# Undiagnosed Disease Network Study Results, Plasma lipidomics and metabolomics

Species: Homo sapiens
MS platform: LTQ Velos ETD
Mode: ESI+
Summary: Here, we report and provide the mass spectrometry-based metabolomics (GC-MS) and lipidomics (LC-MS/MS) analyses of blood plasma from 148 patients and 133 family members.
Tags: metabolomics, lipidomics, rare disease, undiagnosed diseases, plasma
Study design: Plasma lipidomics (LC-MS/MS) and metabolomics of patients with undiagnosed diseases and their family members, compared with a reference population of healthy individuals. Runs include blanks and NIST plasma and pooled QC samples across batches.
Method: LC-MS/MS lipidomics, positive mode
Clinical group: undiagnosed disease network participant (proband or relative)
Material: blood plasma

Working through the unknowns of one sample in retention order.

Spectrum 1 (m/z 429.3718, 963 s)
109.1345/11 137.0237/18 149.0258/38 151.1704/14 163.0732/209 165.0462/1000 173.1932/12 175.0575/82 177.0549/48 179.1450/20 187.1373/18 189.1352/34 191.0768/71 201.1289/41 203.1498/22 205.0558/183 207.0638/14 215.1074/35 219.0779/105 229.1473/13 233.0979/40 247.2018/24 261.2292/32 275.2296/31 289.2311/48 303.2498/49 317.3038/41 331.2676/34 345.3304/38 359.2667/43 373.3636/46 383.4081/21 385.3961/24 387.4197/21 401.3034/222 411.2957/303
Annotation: Composition C29H49O2+; not identified further. This scan alone may not settle the call. Some main peaks are unassigned, so the spectrum may be mixed.

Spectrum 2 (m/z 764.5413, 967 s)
177.0193/21 194.9904/986(CH8O9P+) 195.8924/11 401.3016/11 448.3254/26 475.3422/10 493.2709/19 522.3845/37 569.6517/25 570.6128/763 591.6468/31 592.5644/1000(C38H74NO3+) 610.6877/77 746.6266/12
Annotation: Tentatively the lipid PS 34:0 (C40H78NO10P, [M+H]+). This scan alone may not settle the call. Confidence 0.68.

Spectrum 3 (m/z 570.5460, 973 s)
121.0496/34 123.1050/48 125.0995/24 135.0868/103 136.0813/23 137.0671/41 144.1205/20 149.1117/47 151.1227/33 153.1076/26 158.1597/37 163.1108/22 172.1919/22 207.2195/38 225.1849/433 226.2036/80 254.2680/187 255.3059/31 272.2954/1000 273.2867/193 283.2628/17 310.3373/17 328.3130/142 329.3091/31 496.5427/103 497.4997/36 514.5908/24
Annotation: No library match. Candidate ion formulas, none certain: C35H72NO4+, score 0.30.
